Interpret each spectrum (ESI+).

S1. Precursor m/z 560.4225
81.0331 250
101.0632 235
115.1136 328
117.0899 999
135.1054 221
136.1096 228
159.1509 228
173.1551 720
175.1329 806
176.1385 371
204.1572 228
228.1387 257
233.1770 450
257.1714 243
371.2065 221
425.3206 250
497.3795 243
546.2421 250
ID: Small ions: 159.1509 C8H19N2O+, 115.1136 C7H15O+. Formula: undetermined. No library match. RT = 514 s

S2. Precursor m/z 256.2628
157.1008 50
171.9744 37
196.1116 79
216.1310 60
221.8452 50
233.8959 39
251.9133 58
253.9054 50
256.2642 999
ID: Ion formula probably C16H34NO+. A better scan would help confirm this. RT = 476 s

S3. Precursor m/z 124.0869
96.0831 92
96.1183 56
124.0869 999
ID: Ion formula C6H10N3+; adduct and structure open. A better scan would help confirm this. RT = 509 s

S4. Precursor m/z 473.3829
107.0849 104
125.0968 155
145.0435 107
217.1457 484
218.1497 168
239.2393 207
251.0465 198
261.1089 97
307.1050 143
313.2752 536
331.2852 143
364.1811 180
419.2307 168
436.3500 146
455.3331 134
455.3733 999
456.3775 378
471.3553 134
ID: Ion formula probably C27H53O6+. RT = 470 s.
Annotated peaks: 455.3733: C27H51O5+ (loss of H2O); 331.2852: C19H39O4+ (loss of C8H14O2); 313.2752: C19H37O3+ (loss of C8H16O3); 239.2393: C16H31O+; 217.1457: C11H21O4+; 125.0968: C8H13O+; 107.0849: C8H11+

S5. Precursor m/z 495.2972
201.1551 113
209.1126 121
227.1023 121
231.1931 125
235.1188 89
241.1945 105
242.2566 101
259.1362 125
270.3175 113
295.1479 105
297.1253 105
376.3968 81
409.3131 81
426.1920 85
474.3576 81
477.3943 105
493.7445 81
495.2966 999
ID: Ion formula probably C29H45NaO3P+. This ion alone may not settle the call. RT = 503 s

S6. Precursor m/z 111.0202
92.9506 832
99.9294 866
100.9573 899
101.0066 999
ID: Ion formula probably C2H8O3P+. A better scan would help confirm this. Much of the strong signal is not assigned to this ion. RT = 472 s

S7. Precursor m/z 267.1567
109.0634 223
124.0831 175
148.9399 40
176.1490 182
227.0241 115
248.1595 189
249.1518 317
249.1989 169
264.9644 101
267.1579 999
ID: Ion formula probably C15H23O4+. A better scan would help confirm this. RT = 485 s

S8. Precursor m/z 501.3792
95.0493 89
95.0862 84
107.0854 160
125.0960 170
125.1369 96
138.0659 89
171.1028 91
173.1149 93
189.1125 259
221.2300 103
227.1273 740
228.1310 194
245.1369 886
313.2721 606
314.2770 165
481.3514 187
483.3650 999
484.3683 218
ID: Ion formula probably C28H53O7+. RT = 467 s.
Annotated peaks: 483.3650: C28H51O6+ (loss of H2O); 313.2721: C19H37O3+ (loss of C9H16O4); 245.1369: C12H21O5+; 227.1273: C12H19O4+; 189.1125: C9H17O4+; 171.1028: C9H15O3+; 125.0960: C8H13O+; 107.0854: C8H11+; 95.0862: C7H11+; 95.0493: C6H7O+

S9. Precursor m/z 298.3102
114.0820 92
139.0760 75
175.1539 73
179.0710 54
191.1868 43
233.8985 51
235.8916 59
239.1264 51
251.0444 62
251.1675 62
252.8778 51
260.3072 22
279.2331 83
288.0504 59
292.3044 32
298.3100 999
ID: Ion formula probably C19H40NO+. RT = 495 s

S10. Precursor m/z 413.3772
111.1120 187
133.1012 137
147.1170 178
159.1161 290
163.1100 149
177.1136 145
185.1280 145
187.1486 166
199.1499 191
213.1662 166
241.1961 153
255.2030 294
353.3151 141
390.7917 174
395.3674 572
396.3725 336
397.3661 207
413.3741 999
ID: Ion formula probably C29H49O+. RT = 506 s

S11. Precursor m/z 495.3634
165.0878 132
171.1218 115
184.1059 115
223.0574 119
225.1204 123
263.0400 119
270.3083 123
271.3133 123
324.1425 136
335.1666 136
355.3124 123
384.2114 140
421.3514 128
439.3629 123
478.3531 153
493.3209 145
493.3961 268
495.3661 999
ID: Ion formula C27H52NaO6+; adduct and structure open. This ion alone may not settle the call. Much of the strong signal is not assigned to this ion. RT = 470 s

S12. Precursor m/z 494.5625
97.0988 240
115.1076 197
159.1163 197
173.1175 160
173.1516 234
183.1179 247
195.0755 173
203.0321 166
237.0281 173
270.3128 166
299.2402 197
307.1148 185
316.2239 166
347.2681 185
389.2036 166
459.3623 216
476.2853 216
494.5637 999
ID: Ion formula probably C34H72N+. A better scan would help confirm this. Much of the strong signal is not assigned to this ion. RT = 476 s

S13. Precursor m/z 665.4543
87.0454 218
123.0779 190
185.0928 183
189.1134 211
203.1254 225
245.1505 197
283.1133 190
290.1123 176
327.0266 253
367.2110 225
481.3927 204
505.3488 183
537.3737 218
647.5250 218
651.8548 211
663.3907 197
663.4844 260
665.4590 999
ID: Ion formula probably C36H66NaO9+. This ion alone may not settle the call. RT = 498 s

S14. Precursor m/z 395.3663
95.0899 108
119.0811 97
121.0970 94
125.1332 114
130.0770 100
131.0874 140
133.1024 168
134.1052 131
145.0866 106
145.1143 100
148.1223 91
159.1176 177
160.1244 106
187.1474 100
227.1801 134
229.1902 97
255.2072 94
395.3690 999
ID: Ion formula probably C29H47+. A better scan would help confirm this. RT = 504 s

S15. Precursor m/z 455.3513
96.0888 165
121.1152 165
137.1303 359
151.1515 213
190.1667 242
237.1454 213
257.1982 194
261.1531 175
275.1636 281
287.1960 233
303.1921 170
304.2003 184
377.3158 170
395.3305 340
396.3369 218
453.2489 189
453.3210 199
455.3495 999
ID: Ion formula probably C30H47O3+. Much of the strong signal is not assigned to this ion. RT = 474 s

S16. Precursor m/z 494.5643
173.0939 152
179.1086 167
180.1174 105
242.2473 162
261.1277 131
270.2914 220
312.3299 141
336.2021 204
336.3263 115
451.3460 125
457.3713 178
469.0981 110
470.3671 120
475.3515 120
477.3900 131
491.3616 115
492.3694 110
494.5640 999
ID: Ion formula probably C34H72N+. A better scan would help confirm this. Much of the strong signal is not assigned to this ion. RT = 516 s

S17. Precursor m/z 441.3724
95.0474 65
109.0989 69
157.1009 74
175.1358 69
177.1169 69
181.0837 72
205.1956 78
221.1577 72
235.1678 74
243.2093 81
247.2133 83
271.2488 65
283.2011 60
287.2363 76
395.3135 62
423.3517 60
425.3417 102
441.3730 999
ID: Ion formula probably C30H49O2+. RT = 486 s

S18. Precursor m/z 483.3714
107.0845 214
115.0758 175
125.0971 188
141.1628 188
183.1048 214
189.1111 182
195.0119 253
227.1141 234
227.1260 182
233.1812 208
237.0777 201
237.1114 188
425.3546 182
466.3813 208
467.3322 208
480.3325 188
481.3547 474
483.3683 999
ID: Small ions: 141.1628 C10H21+. Formula: undetermined. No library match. RT = 466 s

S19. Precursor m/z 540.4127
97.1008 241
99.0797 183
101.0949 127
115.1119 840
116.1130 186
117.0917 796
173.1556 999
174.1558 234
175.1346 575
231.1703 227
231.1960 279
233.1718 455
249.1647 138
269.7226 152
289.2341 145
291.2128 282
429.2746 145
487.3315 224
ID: Small ions: 173.1556 C10H21O2+, 97.1008 C7H13+. Formula: undetermined. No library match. RT = 501 s

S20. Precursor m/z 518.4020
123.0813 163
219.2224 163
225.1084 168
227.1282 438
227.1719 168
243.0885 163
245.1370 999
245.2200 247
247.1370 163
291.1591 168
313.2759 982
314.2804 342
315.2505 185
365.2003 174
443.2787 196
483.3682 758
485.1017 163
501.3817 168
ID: Ion formula probably C28H56NO7+. RT = 466 s.
Annotated peaks: 501.3817: C28H53O7+ (loss of NH3); 483.3682: C28H51O6+ (loss of H2O + NH3); 315.2505: C18H35O4+; 313.2759: C19H37O3+; 245.1370: C12H21O5+; 243.0885: C11H15O6+; 227.1282: C12H19O4+; 123.0813: C8H11O+

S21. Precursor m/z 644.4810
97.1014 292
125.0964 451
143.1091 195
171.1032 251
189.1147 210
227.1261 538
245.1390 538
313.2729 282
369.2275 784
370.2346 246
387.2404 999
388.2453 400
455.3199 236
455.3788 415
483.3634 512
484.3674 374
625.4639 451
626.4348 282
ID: Ion formula probably C36H67O9+. The selected precursor is its M+1 isotope peak. Confidence 0.53. RT = 495 s

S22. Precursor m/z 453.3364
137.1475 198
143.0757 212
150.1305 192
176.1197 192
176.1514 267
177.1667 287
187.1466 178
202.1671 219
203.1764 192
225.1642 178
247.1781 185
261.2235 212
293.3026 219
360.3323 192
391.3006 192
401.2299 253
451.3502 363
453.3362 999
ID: Ion formula probably C30H45O3+. A better scan would help confirm this. Much of the strong signal is not assigned to this ion. RT = 479 s

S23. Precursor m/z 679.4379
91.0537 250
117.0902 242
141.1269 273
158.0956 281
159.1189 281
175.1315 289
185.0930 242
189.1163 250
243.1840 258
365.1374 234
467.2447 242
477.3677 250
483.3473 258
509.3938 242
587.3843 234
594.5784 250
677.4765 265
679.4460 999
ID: Ion formula probably C36H64NaO10+. This ion alone may not settle the call. Much of the strong signal is not assigned to this ion. RT = 485 s

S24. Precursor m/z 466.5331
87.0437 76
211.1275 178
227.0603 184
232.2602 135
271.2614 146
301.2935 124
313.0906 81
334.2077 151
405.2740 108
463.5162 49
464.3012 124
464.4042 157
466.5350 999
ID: Ion formula probably C32H68N+. A better scan would help confirm this. RT = 501 s

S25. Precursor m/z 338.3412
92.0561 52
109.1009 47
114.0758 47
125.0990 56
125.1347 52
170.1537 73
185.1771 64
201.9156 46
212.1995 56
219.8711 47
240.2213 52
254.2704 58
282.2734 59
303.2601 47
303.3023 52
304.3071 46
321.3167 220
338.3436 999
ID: Ion formula probably C22H44NO+. RT = 503 s

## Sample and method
Instrument: maXis
Method: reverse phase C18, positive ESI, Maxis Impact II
Run type: blank
Data set: Lululemon clothes study
